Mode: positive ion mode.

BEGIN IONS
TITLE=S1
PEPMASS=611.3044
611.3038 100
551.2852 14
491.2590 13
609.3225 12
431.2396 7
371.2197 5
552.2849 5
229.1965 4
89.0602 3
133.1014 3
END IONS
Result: C29H48NaO12+; most likely C29H48O12 as [M+Na]+. No structure assigned. This scan alone may not settle the call. (p = 0.79). tR 6.0 min.
Peak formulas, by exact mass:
m/z 89.0602 C4H9O2+
m/z 371.2197 C21H32NaO4+
m/z 431.2396 C23H36NaO6+
m/z 491.2590 C25H40NaO8+
m/z 551.2852 C29H43O10+
m/z 611.3038 C29H48NaO12+ precursor

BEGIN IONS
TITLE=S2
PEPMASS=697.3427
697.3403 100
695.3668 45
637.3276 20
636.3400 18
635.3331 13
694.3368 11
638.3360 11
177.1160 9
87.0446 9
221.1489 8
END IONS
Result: Tentative composition C33H54NaO14+. This scan alone may not settle the call. tR 6.0 min.

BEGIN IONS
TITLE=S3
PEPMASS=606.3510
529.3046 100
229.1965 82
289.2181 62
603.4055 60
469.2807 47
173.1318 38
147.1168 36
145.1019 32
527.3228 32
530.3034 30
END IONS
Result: Tentative composition C29H52NO12+. This scan alone may not settle the call. tR 6.0 min.

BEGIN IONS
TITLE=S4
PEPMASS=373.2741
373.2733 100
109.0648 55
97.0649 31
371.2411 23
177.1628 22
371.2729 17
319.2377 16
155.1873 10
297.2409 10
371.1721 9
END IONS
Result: The ion is C24H37O3+. tR 6.0 min.

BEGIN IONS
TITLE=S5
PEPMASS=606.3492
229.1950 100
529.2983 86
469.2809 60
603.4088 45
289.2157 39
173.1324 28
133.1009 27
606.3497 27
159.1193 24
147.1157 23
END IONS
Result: Tentative composition C29H52NO12+. This scan alone may not settle the call. (p = 0.77). tR 6.0 min.
Peak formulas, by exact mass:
m/z 147.1157 C11H15+
m/z 173.1324 C13H17+
m/z 229.1950 C17H25+
m/z 289.2157 C19H29O2+
m/z 529.2983 C27H45O10+
m/z 606.3497 C29H52NO12+ precursor

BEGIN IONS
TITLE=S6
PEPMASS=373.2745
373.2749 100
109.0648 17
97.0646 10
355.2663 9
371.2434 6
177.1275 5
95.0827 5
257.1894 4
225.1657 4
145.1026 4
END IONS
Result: The ion is C24H37O3+. tR 6.0 min.

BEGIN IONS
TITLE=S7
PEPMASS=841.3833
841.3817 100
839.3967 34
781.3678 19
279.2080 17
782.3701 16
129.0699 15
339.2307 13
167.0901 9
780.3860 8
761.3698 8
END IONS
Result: Tentative composition C41H54N8NaO10+. This scan alone may not settle the call. (p = 0.79). tR 6.0 min.
Peak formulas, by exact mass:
m/z 129.0699 C10H9+
m/z 841.3817 C41H54N8NaO10+ precursor

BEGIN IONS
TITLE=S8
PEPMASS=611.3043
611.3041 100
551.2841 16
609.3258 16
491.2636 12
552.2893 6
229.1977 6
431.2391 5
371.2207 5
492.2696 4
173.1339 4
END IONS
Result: Tentative composition C29H48NaO12+. This scan alone may not settle the call. (p = 0.88). tR 6.0 min.
Peak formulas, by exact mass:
m/z 371.2207 C21H32NaO4+
m/z 431.2391 C23H36NaO6+
m/z 611.3041 C29H48NaO12+ precursor

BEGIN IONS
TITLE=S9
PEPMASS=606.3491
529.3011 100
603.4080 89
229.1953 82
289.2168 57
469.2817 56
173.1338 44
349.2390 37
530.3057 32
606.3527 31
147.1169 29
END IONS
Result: The ion is C29H52NO12+. This scan alone may not settle the call. (p = 0.93). tR 6.0 min.
Peak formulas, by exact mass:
m/z 147.1169 C11H15+
m/z 229.1953 C17H25+
m/z 289.2168 C19H29O2+
m/z 469.2817 C28H39NO5+•
m/z 529.3011 C27H45O10+
m/z 606.3527 C29H52NO12+ precursor

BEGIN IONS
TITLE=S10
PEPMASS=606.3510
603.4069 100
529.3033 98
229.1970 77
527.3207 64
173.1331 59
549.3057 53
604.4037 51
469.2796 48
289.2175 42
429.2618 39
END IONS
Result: Tentative composition C29H52NO12+. This scan alone may not settle the call. tR 5.9 min.

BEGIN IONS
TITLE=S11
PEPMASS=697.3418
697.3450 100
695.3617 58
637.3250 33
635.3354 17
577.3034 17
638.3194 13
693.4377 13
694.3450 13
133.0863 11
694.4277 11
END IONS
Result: Unassigned. tR 6.0 min.

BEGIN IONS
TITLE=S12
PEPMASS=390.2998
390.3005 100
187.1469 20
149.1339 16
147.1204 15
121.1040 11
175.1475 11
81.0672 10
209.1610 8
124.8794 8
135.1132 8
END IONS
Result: The ion is C24H40NO3+. tR 6.0 min.

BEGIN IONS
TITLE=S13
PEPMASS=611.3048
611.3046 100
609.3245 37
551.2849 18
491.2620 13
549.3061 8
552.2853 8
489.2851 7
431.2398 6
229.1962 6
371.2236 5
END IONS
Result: Tentative composition C29H48NaO12+. This scan alone may not settle the call. tR 6.0 min.

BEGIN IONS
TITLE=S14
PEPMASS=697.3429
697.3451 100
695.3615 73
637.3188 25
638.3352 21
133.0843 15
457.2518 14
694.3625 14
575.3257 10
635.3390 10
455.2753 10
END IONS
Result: Mass differences fit C2H4O2 to 637.3188. tR 6.0 min.

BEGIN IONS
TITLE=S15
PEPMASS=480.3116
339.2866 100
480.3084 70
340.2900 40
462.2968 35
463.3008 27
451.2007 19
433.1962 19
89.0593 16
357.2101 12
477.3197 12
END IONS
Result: The ion is C23H47NO7P+. Likely class: Glycerophospholipids. This scan alone may not settle the call. (p = 0.98). tR 6.0 min.
Peak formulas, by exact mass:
m/z 89.0593 C4H9O2+
m/z 339.2866 C21H39O3+
m/z 462.2968 C23H45NO6P+
m/z 480.3084 C23H47NO7P+ precursor

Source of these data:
Source: Homo sapiens
Instrument: maXis
Preparation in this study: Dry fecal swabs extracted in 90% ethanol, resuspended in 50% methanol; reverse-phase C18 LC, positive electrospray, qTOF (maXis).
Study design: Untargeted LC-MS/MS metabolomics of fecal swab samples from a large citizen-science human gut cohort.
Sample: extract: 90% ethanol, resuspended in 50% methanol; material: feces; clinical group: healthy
Data set: AmericanGut3K dataset
Accession: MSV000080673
